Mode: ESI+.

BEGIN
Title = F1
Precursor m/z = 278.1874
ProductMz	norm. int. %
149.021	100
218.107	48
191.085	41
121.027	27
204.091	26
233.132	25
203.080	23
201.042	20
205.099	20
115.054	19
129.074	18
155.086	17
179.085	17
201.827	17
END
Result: Low-mass fragments fit 155.086 C12H11+, 115.054 C9H7+. RT 9.3 min.

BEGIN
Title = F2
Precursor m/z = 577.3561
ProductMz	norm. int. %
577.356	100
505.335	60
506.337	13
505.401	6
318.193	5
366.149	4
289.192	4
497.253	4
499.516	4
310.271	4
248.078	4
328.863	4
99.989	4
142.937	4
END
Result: Best ion formula, uncertain: C40H46N2Na+. This ion alone may not settle the call. RT 5.4 min.

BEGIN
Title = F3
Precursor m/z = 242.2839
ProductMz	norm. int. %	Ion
142.158	100	C9H20N+
242.284	92	C16H36N+ precursor
186.222	46	C12H28N+
100.111	42	C6H14N+
184.207	27	C12H26N+
143.162	11
130.159	10	C8H20N+
187.224	9
128.143	5	C8H18N+
185.208	5
198.228	3
159.079	2
143.184	2
101.114	2
END
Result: [M]+ of C16H36N, probably Tetrabutylammonium, CCCC[N+](CCCC)(CCCC)CCCC. Class: Organonitrogen compounds. RT 14.0 min.
Chance of each structure for C16H36N [M]+: Tetrabutylammonium, CCCC[N+](CCCC)(CCCC)CCCC, p=0.81 | something else, p=0.19

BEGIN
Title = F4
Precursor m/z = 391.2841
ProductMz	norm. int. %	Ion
215.179	100	C16H23+
327.269	41	C23H35O+
147.116	39	C11H15+
199.146	34
119.085	33	C9H11+
355.262	32	C24H35O2+
187.148	30	C14H19+
161.136	28
309.257	27	C23H33+
145.100	23
121.101	23	C9H13+
201.165	21	C15H21+
216.184	21
133.101	20	C10H13+
END
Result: C24H39O4+; most likely C24H38O4 as [M+H]+. No structure assigned. RT 5.4 min.
Chance of each structure for C24H38O4 [M+H]+: 3alpha,12beta-Dihydroxy-5beta-chol-9(11)-en-24-oic Acid, CC(CCC(=O)O)C1CCC2C3CCC4CC(O)CCC4(C)C3=CC(O)C12C, p=0.30 | 7beta-Hydroxy-12-oxo-5beta-cholan-24-oic Acid, CC(CCC(=O)O)C1CCC2C3C(O)CC4CCCCC4(C)C3CC(=O)C12C, p=0.08 | 3a,7k-chenodeoxy-cholic-acid, CC(CCC(=O)O)C1CCC2C3C(=O)CC4CC(O)CCC4(C)C3CCC12C, p=0.05 | CC(CC(O)C(=O)O)C1CCC2C3CCC4CCCCC4(C)C3CC(=O)C12C, p=0.04 | something else, p=0.53

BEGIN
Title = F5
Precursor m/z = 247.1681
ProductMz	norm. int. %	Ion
124.088	100	C6H10N3+
148.085	17
125.091	14
93.072	12
185.120	12
107.062	12	C6H7N2+
190.101	11
206.136	11
100.974	9
166.091	9
131.064	9
189.110	7
174.107	7
165.114	7	C8H13N4+
END
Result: Best ion formula, uncertain: C12H19N6+. A better scan would help confirm this. RT 8.4 min.

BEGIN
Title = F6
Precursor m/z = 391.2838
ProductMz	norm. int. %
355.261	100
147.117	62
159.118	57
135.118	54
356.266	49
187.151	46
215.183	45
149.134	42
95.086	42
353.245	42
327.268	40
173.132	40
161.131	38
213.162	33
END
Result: Ion formula C24H39O4+; adduct and structure open. RT 5.5 min.

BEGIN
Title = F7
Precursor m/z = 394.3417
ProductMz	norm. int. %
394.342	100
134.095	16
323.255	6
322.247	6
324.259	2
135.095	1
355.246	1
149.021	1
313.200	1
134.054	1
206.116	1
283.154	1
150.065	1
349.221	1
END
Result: Candidate ion formulas, none certain: C23H44N3O2+ (55% of fragment height). RT 9.8 min.

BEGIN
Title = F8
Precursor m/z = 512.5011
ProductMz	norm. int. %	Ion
256.262	100	C16H34NO+
283.263	75	C18H35O2+
512.500	59	C32H66NO3+ precursor
284.265	28
257.264	26
274.273	14	C16H36NO2+
102.092	14	C5H12NO+
258.265	12
228.226	11
311.296	10	C20H39O2+
125.099	8
168.931	7
295.956	7
109.097	7
END
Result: Ion formula C32H66NO3+; adduct and structure open. A better scan would help confirm this. RT 9.1 min.

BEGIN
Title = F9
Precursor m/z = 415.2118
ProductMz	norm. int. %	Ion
119.085	100	C9H11+
135.080	13	C9H11O+
120.089	12
107.085	11	C8H11+
413.262	8
105.069	8	C8H9+
117.068	7
337.258	5
83.049	5	C5H7O+
104.067	4
145.105	4
266.137	4
119.149	4
109.112	4
END
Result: Best ion formula, uncertain: C22H32NaO6+. RT 5.8 min.
Chance of each structure for C22H32O6 [M+Na]+: CC(=O)OC1(C)C(OC(=O)C2(C)OC2C)CCC2(C)CC(=O)C(=C(C)C)CC21, p=0.46 | something else, p=0.54

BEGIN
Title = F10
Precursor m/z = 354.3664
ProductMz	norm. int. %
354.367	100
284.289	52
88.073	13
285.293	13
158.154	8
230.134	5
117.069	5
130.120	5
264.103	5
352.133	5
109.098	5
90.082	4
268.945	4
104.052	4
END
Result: No annotation. RT 9.5 min.

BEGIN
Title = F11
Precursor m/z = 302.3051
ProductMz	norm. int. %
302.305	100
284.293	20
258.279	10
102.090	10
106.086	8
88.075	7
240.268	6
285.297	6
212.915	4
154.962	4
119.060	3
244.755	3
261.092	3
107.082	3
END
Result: Ion formula C18H40NO2+; adduct and structure open. RT 5.9 min.

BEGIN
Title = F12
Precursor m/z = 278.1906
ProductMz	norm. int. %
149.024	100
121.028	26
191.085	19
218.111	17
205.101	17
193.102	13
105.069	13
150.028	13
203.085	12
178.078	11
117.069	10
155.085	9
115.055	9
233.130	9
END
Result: Ion formula C20H24N+; adduct and structure open. Much of the strong signal is not assigned to this ion. RT 7.2 min.

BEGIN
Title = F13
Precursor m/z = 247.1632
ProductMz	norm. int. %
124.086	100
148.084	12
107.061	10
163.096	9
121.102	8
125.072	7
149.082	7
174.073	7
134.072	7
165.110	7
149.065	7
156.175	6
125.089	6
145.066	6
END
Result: Best ion formula, uncertain: C11H23N2O4+. A better scan would help confirm this. RT 9.9 min.

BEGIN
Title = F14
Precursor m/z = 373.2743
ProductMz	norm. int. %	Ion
268.263	100
337.253	42	C24H33O+
269.269	34
355.262	32	C24H35O2+
227.180	30	C17H23+
135.116	24	C10H15+
161.131	21
133.099	19
123.081	19	C8H11O+
356.263	19
247.165	18
171.118	18	C13H15+
173.131	17	C13H17+
107.085	17	C8H11+
END
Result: Ion formula C24H37O3+; adduct and structure open. RT 5.8 min.

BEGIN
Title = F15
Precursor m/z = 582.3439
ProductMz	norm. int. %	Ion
146.060	100	C9H8NO+
174.055	86	C10H8NO2+
355.264	86	C24H35O2+
192.067	79	C10H10NO3+
147.064	29
337.255	17	C24H33O+
175.055	14
227.148	13
319.246	12	C17H35O5+
274.184	12
245.152	12	C16H21O2+
193.070	11
356.264	11
117.060	10
END
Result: C34H48NO7+; most likely C34H47NO7 as [M+H]+. No structure assigned. Class: Steroids and steroid derivatives. A better scan would help confirm this. RT 6.2 min.
Chance of each structure for C34H47NO7 [M+H]+: CC(CCC(=O)O)C1CCC2C3C(O)CC4CC(OC(=O)CC5C(=O)Nc6ccccc65)CCC4(C)C3CC(O)C12C (in silico), p=0.15 | something else, p=0.85

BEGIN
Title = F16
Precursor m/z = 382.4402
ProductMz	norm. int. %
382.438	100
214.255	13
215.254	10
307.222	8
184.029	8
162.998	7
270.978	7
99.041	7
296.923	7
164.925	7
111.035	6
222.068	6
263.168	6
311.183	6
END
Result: Best ion formula, uncertain: C26H56N+. RT 8.3 min.

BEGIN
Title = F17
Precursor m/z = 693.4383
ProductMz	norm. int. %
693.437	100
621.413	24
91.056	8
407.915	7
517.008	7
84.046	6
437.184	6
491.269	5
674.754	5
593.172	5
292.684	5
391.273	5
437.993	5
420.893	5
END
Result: Best ion formula, uncertain: C33H66NaO13+. This ion alone may not settle the call. RT 5.9 min.

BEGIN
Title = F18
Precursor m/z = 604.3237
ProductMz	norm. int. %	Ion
214.048	100	C10H9NNaO3+
604.320	50	C34H47NNaO7+ precursor
413.265	19
431.275	12
87.049	11
414.269	11
215.050	11
490.014	11
187.113	10
499.356	10
129.076	9
116.070	9	C5H10NO2+
178.898	9
499.530	8
END
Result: C34H47NNaO7+; most likely C34H47NO7 as [M+Na]+. No structure assigned. Class: Steroids and steroid derivatives. This ion alone may not settle the call. RT 6.2 min.

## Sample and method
Species: Mus musculus
MS platform: maXis
Material: feces
Method: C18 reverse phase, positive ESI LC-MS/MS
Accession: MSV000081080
